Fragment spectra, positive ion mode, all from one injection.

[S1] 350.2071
291.0493:5 279.1698:5[C15H23N2O3+ loss of C3H5NO] 273.0386:5 219.1128:13[C12H15N2O2+] 191.1178:50[C11H15N2O+] 185.1284:13[C9H17N2O2+] 166.0863:11[C9H12NO2+] 157.1337:34[C8H17N2O+] 120.0808:100[C8H10N+] 86.0965:45[C5H12N+]
What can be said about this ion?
Tentatively Ala-Phe-Ile, CCC(C)C(NC(=O)C(Cc1ccccc1)NC(=O)C(C)N)C(=O)O or a related isomer (C18H27N3O4, [M+H]+). Observed at 127 s.
Possible structures for C18H27N3O4 [M+H]+ (probability): Ala-Phe-Leu, CC(C)CC(NC(=O)C(Cc1ccccc1)NC(=O)C(C)N)C(=O)O 16%; Ala-Phe-Ile, CCC(C)C(NC(=O)C(Cc1ccccc1)NC(=O)C(C)N)C(=O)O 12%; something else 72%

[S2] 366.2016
235.1077:17[C12H15N2O3+] 207.1129:100[C11H15N2O2+] 162.0913:13[C10H12NO+] 144.0808:5[C10H10N+] 136.0617:19 132.1020:6[C6H14NO2+] 120.0808:51[C8H10N+] 87.0553:12[C3H7N2O+] 86.0965:11[C5H12N+] 60.0448:5[C2H6NO+]
Annotation?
Ion C18H28N3O5+, likely [M+H]+ of C18H27N3O5; structure open. Class: Polypeptides. Observed at 128 s.
Possible structures for C18H27N3O5 [M+H]+ (probability): Ser-Phe-Leu, CC(C)CC(NC(=O)C(Cc1ccccc1)NC(=O)C(N)CO)C(=O)O 20%; Ser-Phe-Ile, CCC(C)C(NC(=O)C(Cc1ccccc1)NC(=O)C(N)CO)C(=O)O 14%; something else 66%

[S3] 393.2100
330.1808:8[C18H24N3O3+ loss of CH5NO2] 262.1183:19[C13H16N3O3+] 238.1539:8[C12H20N3O2+] 236.1492:7[C10H22NO5+] 217.0972:14[C12H13N2O2+] 201.1233:17[C9H17N2O3+] 200.1393:10[C9H18N3O2+] 149.0233:9[C8H5O3+] 120.0808:100[C8H10N+] 86.0965:19[C5H12N+]
Best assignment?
Ion C19H29N4O5+, likely [M+H]+ of C19H28N4O5; structure open. Observed at 128 s.
Possible structures for C19H28N4O5 [M+H]+ (probability): Phe-Asn-Ile, CCC(C)C(NC(=O)C(CC(N)=O)NC(=O)C(N)Cc1ccccc1)C(=O)O 12%; Phe-Asn-Leu, CC(C)CC(NC(=O)C(CC(N)=O)NC(=O)C(N)Cc1ccccc1)C(=O)O 4%; something else 84%

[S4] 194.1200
194.1175:100[precursor] 136.0472:2 135.0808:3[C9H11O+ loss of C2H5NO] 135.0440:50[C8H7O2+ loss of C3H9N] 133.0856:3 107.0492:6[C7H7O+ loss of C4H9NO] 89.0597:14 87.0441:2 59.0496:2[C3H7O+] 58.0656:18[C3H8N+]
Best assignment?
Ion C11H16NO2+, likely [M+H]+ of C11H15NO2; structure open. Observed at 128 s.
Possible structures for C11H15NO2 [M+H]+ (probability): Butyl 4-aminobenzoate, CCCCOC(=O)c1ccc(N)cc1 20%; pentyl pyridine-4-carboxylate, CCCCCOC(=O)c1ccncc1 4%; something else 76%

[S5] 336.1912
205.0972:15[C11H13N2O2+] 190.0535:3 189.1233:11[C8H17N2O3+] 177.1022:30[C10H13N2O+] 143.1180:7[C7H15N2O+] 132.1019:12[C6H14NO2+] 120.0808:100[C8H10N+] 98.0601:4 86.0965:15[C5H12N+]
Best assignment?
Tentatively Gly-Leu-Phe, CC(C)CC(NC(=O)CN)C(=O)NC(Cc1ccccc1)C(=O)O or a related isomer (C17H25N3O4, [M+H]+). Observed at 129 s.
Possible structures for C17H25N3O4 [M+H]+ (probability): Gly-Leu-Phe, CC(C)CC(NC(=O)CN)C(=O)NC(Cc1ccccc1)C(=O)O 29%; Gly-Phe-Leu, CC(C)CC(NC(=O)C(Cc1ccccc1)NC(=O)CN)C(=O)O 5%; Gly-Phe-Ile, CCC(C)C(NC(=O)C(Cc1ccccc1)NC(=O)CN)C(=O)O 5%; Gly-Ile-Phe, CCC(C)C(NC(=O)CN)C(=O)NC(Cc1ccccc1)C(=O)O 5%; something else 56%

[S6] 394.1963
394.1994:15[precursor] 267.0496:15[C10H9N3O6+•] 263.1028:14[C13H15N2O4+] 235.1074:32[C12H15N2O3+] 201.1231:26[C9H17N2O3+] 180.1020:20[C10H14NO2+] 120.0808:100[C8H10N+] 89.0597:14[C4H9O2+] 86.0965:27[C5H12N+] 72.0810:20[C4H10N+]
Identity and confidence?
Ion C19H28N3O6+, likely [M+H]+ of C19H27N3O6; structure open. Class: Polypeptides. Observed at 131 s.
Possible structures for C19H27N3O6 [M+H]+ (probability): Phe-Asp-Ile, CCC(C)C(NC(=O)C(CC(=O)O)NC(=O)C(N)Cc1ccccc1)C(=O)O 16%; Phe-Asp-Leu, CC(C)CC(NC(=O)C(CC(=O)O)NC(=O)C(N)Cc1ccccc1)C(=O)O 6%; something else 78%

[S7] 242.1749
242.1749:25[precursor] 215.0238:7 197.1172:100[C11H17O3+ loss of C2H7N] 197.0130:16 183.0652:19 179.1068:21[C11H15O2+ loss of C2H9NO] 169.0495:17 139.0754:14[C8H11O2+] 135.1168:16[C10H15+] 127.0390:25[C6H7O3+]
Which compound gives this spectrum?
Ion formula probably C13H24NO3+. Observed at 131 s.

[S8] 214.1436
198.1205:5 197.1172:100[C11H17O3+ loss of NH3] 179.1066:26[C11H15O2+ loss of H2O + NH3] 161.0960:5[C11H13O+ loss of 2 H2O + NH3] 135.1167:15[C10H15+ loss of CH5NO3] 133.1011:4[C10H13+ loss of CH7NO3] 107.0855:5[C8H11+]
Annotation?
Likely Loliolide, CC1(C)CC(O)CC2(C)OC(=O)C=C12 (C11H16O3, [M+NH4]+). Observed at 131 s.
Possible structures for C11H16O3 [M+NH4]+ (probability): Loliolide, CC1(C)CC(O)CC2(C)OC(=O)C=C12 77%; 8-hydroxy-5,5-dimethyl-4-oxatricyclo[5.2.1.02,6]decan-3-one, CC1(C)OC(=O)C2C3CC(O)C(C3)C21 7%; something else 16%

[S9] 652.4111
177.1121:14[C8H17O4+] 133.0859:58[C6H13O3+] 131.0699:5[C6H11O3+] 89.0597:100[C4H9O2+] 87.0441:17[C4H7O2+] 86.0962:7 70.0653:6
Which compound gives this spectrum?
Ion formula probably C28H62NO15+. Observed at 132 s.

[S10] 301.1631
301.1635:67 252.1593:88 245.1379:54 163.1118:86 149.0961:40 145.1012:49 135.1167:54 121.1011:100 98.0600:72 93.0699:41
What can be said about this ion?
Mass differences fit C6H12O6 to 121.1011. Fragments with one fitting formula: 163.1118 C11H15O+, 149.0961 C10H13O+, 145.1012 C11H13+, 135.1167 C10H15+, 121.1011 C9H13+, 98.0600 C5H8NO+, 93.0699 C7H9+. Observed at 134 s.

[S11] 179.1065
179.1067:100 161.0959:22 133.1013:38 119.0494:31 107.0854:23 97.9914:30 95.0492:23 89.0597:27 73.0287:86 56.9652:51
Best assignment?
Mass differences fit H2O to 161.0959, CH2O2 to 133.1013. Fragments with one fitting formula: 133.1013 C10H13+, 107.0854 C8H11+, 95.0492 C6H7O+, 73.0287 C3H5O2+. Observed at 134 s.

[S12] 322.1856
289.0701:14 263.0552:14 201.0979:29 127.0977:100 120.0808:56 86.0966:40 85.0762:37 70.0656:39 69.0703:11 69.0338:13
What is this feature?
Ion formula C14H28NO7+; adduct and structure open. A better scan would help confirm this. Observed at 135 s.

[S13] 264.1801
230.1469:5 229.1434:100[C12H21O4+ loss of H2O + NH3] 173.1172:59[C9H17O3+ loss of C3H9NO2] 155.1066:24[C9H15O2+] 137.0961:5[C9H13O+] 119.0855:8[C9H11+] 109.1012:92[C8H13+] 95.0855:5[C7H11+] 81.0699:4 67.0545:36[C5H7+]
Best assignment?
A weak lead: MG 9:1;O, C12H22O5, [M+NH4]+. Observed at 138 s.

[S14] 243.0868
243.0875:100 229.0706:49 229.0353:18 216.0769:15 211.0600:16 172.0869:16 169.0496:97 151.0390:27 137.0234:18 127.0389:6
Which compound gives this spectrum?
Ion formula C12H11N4O2+; adduct and structure open. A better scan would help confirm this. Observed at 139 s.

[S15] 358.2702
245.1858:7[C12H25N2O3+] 227.1754:19[C12H23N2O2+] 199.1804:51[C11H23N2O+] 86.0965:100[C5H12N+]
What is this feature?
Ion C18H36N3O4+, likely [M+H]+ of C18H35N3O4; structure open. Observed at 139 s.
Possible structures for C18H35N3O4 [M+H]+ (probability): Leu-leu-leu, CC(C)CC(N)C(=O)NC(CC(C)C)C(=O)NC(CC(C)C)C(=O)O 15%; Ile-Ile-Ile, CCC(C)C(N)C(=O)NC(C(=O)NC(C(=O)O)C(C)CC)C(C)CC 4%; something else 81%

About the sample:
Source given for the study: environmental samples
Instrument: Q Exactive
Study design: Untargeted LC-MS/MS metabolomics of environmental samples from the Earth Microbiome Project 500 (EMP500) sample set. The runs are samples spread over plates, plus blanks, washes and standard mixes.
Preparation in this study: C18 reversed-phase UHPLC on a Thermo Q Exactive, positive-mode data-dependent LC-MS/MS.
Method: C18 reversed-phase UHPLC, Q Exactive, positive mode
Project: EMP 500 Metabolomics
